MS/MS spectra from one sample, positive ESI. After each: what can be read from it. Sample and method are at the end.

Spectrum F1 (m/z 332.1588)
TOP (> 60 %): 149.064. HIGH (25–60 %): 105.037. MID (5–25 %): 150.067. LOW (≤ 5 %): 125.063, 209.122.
Best ion formula, uncertain: C16H27ClNO4+. A better scan would help confirm this. Some main peaks are unassigned, so the spectrum may be mixed. Observed at 264 s.

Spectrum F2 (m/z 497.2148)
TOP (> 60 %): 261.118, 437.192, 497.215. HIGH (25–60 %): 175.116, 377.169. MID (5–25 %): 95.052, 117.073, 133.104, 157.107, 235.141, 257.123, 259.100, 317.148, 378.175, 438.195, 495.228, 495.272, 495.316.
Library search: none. No confident formula. Precursor loses C2H4O2 to 437.192, C6H12O6 to 317.148. Observed at 288 s.

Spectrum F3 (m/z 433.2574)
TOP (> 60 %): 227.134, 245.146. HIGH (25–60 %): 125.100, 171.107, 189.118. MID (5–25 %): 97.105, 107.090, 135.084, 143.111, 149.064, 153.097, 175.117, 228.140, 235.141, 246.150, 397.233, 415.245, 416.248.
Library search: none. No confident formula. Precursor loses H2O to 415.245, 2 H2O to 397.233. Observed at 291 s.

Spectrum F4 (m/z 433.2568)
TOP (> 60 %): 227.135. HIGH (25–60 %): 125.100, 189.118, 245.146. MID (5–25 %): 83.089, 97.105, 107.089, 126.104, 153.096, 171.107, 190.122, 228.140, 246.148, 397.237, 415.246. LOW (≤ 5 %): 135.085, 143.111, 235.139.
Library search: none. No confident formula. Precursor loses H2O to 415.246, 2 H2O to 397.237. Observed at 293 s.

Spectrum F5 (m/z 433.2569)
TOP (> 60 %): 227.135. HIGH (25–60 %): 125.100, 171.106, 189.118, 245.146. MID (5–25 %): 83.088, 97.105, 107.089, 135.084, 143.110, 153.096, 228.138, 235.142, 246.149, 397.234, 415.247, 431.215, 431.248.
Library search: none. No confident formula. Precursor loses H2O to 415.247, 2 H2O to 397.234. Observed at 294 s.

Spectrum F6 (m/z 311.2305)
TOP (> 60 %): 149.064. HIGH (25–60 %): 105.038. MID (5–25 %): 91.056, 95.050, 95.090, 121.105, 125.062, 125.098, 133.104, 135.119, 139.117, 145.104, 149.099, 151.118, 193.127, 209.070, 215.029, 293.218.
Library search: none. No confident formula. Precursor loses H2O to 293.218. Low-mass fragments fit 135.119 C10H15+. Observed at 297 s.

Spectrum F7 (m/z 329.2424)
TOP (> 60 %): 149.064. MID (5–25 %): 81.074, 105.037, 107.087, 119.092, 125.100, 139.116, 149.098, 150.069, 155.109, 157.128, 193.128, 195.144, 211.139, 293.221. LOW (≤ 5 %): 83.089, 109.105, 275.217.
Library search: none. No confident formula. Precursor loses 2 H2O to 293.221. Low-mass fragments fit 107.087 C8H11+. Observed at 301 s.

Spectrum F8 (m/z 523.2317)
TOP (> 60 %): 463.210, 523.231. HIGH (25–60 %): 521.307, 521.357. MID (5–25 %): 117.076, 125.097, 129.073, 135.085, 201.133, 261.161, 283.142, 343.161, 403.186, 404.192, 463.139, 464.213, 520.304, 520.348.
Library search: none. No confident formula. Precursor loses C2H4O2 to 463.210. Observed at 303 s.

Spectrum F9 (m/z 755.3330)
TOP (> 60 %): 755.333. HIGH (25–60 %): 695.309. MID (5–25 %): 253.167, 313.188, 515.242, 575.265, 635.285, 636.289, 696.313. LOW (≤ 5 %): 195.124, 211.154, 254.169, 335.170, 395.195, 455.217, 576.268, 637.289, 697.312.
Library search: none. No confident formula. Precursor loses C2H4O2 to 695.309, C6H12O6 to 575.265. Observed at 329 s.

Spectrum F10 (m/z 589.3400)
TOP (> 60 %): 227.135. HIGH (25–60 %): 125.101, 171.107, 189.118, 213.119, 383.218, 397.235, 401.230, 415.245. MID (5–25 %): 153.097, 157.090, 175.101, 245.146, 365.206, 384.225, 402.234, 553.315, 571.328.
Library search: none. No confident formula. Precursor loses H2O to 571.328, 2 H2O to 553.315. Observed at 337 s.

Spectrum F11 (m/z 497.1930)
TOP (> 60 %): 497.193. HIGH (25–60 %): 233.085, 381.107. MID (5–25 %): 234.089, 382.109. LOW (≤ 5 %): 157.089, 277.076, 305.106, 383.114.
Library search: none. Ranked ion formulas (unconfirmed): C26H29N2O8+ (score 0.12, explains 92%). Observed at 340 s.

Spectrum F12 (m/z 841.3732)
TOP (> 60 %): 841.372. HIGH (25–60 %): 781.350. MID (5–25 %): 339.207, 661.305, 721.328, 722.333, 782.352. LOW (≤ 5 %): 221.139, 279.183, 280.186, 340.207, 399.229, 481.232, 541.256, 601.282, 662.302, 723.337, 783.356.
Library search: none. No confident formula. Precursor loses C2H4O2 to 781.350, C6H12O6 to 661.305. Observed at 340 s.

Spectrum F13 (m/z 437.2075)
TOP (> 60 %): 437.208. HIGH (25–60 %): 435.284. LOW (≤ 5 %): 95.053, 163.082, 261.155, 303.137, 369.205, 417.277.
Best ion formula, uncertain: C23H30N2NaO5+. This ion alone may not settle the call. Observed at 348 s.

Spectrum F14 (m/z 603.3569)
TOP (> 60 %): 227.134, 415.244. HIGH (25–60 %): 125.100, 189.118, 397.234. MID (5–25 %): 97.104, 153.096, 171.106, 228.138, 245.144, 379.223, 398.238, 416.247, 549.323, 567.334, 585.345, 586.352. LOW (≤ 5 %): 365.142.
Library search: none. No confident formula. Precursor loses H2O to 585.345, 2 H2O to 567.334. Observed at 350 s.

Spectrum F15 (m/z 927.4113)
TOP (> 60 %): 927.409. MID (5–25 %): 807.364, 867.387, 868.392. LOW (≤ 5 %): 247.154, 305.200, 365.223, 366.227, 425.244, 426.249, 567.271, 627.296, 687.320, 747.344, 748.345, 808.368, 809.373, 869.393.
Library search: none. No confident formula. Precursor loses C2H4O2 to 867.387, C6H12O6 to 747.344. Observed at 351 s.

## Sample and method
Sample origin: Homo sapiens
MS platform: maXis
Preparation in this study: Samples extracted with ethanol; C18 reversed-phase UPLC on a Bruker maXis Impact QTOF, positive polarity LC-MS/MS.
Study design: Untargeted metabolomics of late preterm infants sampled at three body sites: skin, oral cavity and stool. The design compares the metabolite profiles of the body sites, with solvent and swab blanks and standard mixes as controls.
Method: C18 RP-UPLC maXis Impact positive mode
Clinical group: healthy late preterm infant
Material: skin swab
